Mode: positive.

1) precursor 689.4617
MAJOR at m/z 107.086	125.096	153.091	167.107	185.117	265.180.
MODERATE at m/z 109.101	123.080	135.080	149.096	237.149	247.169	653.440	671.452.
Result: C40H65O9+; most likely C40H64O9 as [M+H]+. No structure assigned. Estimated probability 0.74. RT = 8.8 min

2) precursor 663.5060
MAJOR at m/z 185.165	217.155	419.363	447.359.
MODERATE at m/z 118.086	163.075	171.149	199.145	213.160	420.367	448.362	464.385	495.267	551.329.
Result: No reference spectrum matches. Formula candidates: C37H67N4O6+ 0.17. Fragments with one fitting formula: 171.149 C9H19N2O+, 118.086 C5H12NO2+. RT = 8.5 min

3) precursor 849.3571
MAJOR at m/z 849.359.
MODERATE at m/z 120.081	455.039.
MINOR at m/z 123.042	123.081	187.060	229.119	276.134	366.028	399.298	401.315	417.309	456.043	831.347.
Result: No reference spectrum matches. Formula: undetermined. Fragments with one fitting formula: 123.081 C8H11O+, 120.081 C8H10N+. Commonly read as 120.081 (phenylalanine immonium), though other structures fit. RT = 8.4 min

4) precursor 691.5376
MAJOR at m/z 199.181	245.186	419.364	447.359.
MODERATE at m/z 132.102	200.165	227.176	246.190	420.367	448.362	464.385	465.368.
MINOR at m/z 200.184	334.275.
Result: Fragments: 447.359 C27H47N2O3+, 419.364 C26H47N2O2+, 245.186 C12H25N2O3+, 227.176 C12H23N2O2+, 200.165 C11H22NO2+, 199.181 C11H23N2O+. Ion formula probably C39H71N4O6+. Estimated probability 0.54. RT = 8.6 min

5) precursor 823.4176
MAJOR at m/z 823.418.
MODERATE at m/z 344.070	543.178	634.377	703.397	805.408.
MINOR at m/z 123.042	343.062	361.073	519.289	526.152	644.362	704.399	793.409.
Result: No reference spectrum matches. Formula: undetermined. Losses from the precursor: H2O to 805.408, CH2O to 793.409. RT = 8.5 min

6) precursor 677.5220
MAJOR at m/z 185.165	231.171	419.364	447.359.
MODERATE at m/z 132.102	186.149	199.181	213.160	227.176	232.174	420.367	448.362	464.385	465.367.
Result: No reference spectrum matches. Formula candidates: C38H69N4O6+ 0.16. Fragments with one fitting formula: 132.102 C6H14NO2+. RT = 8.5 min

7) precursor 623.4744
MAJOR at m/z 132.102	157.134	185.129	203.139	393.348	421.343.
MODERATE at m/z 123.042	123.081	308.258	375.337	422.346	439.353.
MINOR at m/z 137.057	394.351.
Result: Fragment formulas: 421.343 C25H45N2O3+, 203.139 C9H19N2O3+. Ion formula probably C34H63N4O6+. Estimated probability 0.59. RT = 8.4 min

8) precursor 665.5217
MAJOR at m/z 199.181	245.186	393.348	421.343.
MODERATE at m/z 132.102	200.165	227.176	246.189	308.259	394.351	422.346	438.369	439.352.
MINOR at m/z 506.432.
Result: C37H69N4O6+; most likely C37H68N4O6 as [M+H]+. No structure assigned. Likely class: Peptidomimetics. Estimated probability 0.81. RT = 8.6 min

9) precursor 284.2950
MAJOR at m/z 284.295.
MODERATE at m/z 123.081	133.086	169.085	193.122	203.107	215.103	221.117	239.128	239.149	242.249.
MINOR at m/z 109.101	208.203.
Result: Ion formula C18H38NO+; adduct and structure open. A better scan would help confirm this. RT = 8.6 min

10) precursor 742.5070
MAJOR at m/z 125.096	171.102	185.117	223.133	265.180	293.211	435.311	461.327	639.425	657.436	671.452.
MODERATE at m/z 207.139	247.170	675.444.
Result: Main product ions: 657.436 C39H61O8+, 435.311 C26H43O5+, 125.096 C8H13O+. [M+NH4]+ of C40H68O11; best candidate, uncertain: Nigericin, COC1CC(CC2CCC(C)C(C(C)C(=O)O)O2)OC2(OC(C)(C3CCC(C)(C4OC(C5OC(O)(CO)C(C)CC5C)CC4C)O3)CC2C)C1C. Estimated probability 0.51. RT = 8.6 min.
Possible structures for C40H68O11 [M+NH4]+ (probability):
Nigericin, COC1CC(CC2CCC(C)C(C(C)C(=O)O)O2)OC2(OC(C)(C3CCC(C)(C4OC(C5OC(O)(CO)C(C)CC5C)CC4C)O3)CC2C)C1C (0.51)
Abierixin, COC1CC(CC(O)CCC(C)C=C(C)C(=O)O)OC2(OC(C)(C3CCC(C)(C4OC(C5OC(O)(CO)C(C)CC5C)CC4C)O3)CC2C)C1C (0.14)
other (0.35)

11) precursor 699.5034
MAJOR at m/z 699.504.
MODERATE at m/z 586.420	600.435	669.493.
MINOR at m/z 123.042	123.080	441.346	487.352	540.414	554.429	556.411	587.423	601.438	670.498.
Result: Fragment formulas: 669.493 C37H66N4NaO5+, 600.435 C33H59N3NaO5+. Ion formula probably C38H68N4NaO6+. Estimated probability 0.51. RT = 8.5 min

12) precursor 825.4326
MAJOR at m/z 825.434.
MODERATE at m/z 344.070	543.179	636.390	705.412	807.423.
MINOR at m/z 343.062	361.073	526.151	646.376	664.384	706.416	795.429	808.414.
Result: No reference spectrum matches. Formula: undetermined. Losses from the precursor: H2O to 807.423. RT = 8.7 min

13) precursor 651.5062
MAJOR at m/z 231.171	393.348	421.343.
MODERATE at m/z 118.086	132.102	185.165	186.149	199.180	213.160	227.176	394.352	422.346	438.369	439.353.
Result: Peaks explained: 421.343 C25H45N2O3+, 393.348 C24H45N2O2+, 231.171 C11H23N2O3+. Ion formula probably C36H67N4O6+. Estimated probability 0.64. RT = 8.5 min

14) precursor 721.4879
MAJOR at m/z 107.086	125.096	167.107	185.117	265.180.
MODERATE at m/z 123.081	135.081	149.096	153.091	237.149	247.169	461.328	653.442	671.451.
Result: Assigned ions: 265.180 C16H25O3+, 185.117 C10H17O3+, 167.107 C10H15O2+, 153.091 C9H13O2+, 125.096 C8H13O+, 107.086 C8H11+. C41H69O10+; most likely C41H68O10 as [M+H]+. No structure assigned. Estimated probability 0.80. RT = 8.7 min.
Possible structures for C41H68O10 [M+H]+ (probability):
COC(=O)C(C)C1OC(CC2CC(OC)C(C)C3(O2)OC(C)(C2CCC(C)(C4OC(C5OC(C=O)C(C)CC5C)CC4C)O2)CC3C)CCC1C (in silico) (0.10)
other (0.90)

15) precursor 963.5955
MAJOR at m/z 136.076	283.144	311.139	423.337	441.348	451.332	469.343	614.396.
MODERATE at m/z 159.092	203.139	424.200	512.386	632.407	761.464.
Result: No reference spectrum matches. Formula: undetermined. Fragments with one fitting formula: 159.092 C10H11N2+, 136.076 C8H10NO+. Commonly read as 159.092 (tryptophan immonium), 136.076 (tyrosine immonium), though other structures fit. RT = 8.6 min

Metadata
Instrument: Q Exactive
Study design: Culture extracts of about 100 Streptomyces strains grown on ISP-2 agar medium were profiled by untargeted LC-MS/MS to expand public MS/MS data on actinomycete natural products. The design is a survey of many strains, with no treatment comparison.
Sample metadata: run type: pooled QC; method: C18 reversed phase, positive mode DDA, Q Exactive
Dataset: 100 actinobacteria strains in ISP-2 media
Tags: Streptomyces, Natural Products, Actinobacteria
